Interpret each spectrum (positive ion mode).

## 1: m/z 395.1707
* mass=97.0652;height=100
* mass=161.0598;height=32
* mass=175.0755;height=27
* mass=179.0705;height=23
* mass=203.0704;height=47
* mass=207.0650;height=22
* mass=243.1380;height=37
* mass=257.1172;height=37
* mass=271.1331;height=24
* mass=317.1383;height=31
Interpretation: Low-mass fragments fit 97.0652 C6H9O+. RT 164 s.

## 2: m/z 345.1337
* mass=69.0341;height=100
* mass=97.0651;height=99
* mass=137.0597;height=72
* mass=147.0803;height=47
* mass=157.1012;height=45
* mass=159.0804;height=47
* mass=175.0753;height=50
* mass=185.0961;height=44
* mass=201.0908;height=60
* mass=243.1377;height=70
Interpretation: Low-mass fragments fit 157.1012 C12H13+, 97.0651 C6H9O+, 69.0341 C4H5O+. RT 165 s.

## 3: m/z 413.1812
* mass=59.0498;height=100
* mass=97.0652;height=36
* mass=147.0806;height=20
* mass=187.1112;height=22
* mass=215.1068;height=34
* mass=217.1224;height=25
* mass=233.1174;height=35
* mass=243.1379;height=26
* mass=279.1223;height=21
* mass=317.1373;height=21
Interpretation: Low-mass fragments fit 97.0652 C6H9O+, 59.0498 C3H7O+. RT 165 s.

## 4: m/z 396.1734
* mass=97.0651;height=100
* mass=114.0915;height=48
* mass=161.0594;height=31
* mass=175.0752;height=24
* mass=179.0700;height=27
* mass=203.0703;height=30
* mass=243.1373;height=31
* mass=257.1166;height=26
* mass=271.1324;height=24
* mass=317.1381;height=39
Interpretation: Likely formula C20H26O8 ([M+H]+, ion C20H27O8+). What was isolated is the M+1 isotope of that ion. Estimated probability 0.73. RT 166 s.

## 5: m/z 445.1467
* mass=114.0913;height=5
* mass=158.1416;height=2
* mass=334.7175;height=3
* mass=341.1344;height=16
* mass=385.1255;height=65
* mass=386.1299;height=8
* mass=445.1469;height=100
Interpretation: Low-mass fragments fit 114.0913 C6H12NO+. RT 166 s.

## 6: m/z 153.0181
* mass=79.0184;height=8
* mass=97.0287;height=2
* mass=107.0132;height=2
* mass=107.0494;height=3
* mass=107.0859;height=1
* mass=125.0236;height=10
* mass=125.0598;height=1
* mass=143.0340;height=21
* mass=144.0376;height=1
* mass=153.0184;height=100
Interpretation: Low-mass fragments fit 125.0236 C6H5O3+, 97.0287 C5H5O2+, 79.0184 C5H3O+. RT 167 s.

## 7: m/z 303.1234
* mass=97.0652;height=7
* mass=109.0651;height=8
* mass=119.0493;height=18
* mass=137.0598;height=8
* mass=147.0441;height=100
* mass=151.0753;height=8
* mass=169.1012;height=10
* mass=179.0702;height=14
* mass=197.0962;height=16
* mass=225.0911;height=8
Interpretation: Low-mass fragments fit 169.1012 C13H13+, 109.0651 C7H9O+, 97.0652 C6H9O+. RT 167 s.

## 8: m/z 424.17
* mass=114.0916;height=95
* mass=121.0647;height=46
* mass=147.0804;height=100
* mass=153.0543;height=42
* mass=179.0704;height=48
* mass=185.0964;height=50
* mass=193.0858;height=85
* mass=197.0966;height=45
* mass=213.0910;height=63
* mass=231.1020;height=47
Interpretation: Low-mass fragments fit 114.0916 C6H12NO+. RT 167 s.

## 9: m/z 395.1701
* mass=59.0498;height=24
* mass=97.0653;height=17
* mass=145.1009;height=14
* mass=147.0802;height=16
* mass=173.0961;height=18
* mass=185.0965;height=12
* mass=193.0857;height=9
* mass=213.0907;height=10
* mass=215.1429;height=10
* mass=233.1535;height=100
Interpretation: Low-mass fragments fit 145.1009 C11H13+, 97.0653 C6H9O+, 59.0498 C3H7O+. RT 168 s.

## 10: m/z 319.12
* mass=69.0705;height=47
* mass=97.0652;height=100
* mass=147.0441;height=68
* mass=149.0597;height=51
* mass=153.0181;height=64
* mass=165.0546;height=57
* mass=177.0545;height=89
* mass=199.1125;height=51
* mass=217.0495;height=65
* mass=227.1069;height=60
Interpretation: Low-mass fragments fit 97.0652 C6H9O+, 69.0705 C5H9+. RT 169 s.

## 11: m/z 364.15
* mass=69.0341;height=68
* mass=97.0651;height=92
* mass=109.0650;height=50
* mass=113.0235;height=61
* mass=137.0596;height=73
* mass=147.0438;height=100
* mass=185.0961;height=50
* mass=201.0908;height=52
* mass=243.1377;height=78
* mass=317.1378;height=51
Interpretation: Low-mass fragments fit 113.0235 C5H5O3+, 109.0650 C7H9O+, 97.0651 C6H9O+, 69.0341 C4H5O+. RT 169 s.

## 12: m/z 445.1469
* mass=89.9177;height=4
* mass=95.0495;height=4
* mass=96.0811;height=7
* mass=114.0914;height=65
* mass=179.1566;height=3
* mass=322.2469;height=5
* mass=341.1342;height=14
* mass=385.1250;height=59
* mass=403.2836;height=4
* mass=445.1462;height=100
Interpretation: Low-mass fragments fit 114.0914 C6H12NO+, 96.0811 C6H10N+, 95.0495 C6H7O+. RT 170 s.

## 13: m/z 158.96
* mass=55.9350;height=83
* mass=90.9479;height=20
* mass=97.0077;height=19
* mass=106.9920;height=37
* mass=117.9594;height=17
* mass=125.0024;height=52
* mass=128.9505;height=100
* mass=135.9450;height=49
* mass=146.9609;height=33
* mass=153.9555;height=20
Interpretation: Reads as inorganic or metal-containing ion. Estimated probability 0.80. RT 171 s.

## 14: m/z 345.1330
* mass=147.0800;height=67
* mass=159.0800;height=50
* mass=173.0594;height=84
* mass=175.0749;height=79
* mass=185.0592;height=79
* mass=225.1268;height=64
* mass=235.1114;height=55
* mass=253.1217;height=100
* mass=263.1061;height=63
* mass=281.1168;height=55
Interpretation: Unassigned. RT 171 s.

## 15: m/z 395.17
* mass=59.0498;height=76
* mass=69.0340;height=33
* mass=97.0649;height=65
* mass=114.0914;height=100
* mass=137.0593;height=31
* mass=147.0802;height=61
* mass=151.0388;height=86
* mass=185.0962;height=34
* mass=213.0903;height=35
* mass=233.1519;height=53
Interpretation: Low-mass fragments fit 114.0914 C6H12NO+, 97.0649 C6H9O+, 69.0340 C4H5O+, 59.0498 C3H7O+. RT 172 s.

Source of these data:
Organism or sample type: Euphorbiaceae
Mass spectrometer: Q-Exactive Plus
Preparation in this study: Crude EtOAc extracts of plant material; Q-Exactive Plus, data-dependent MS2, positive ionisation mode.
Sample: extract: ethyl acetate; method: Q-Exactive Plus, ddMS2, positive mode; material: plant crude extract; setting: New Caledonia
Dataset: New Caledonian Euphorbiaceae part1
Accession: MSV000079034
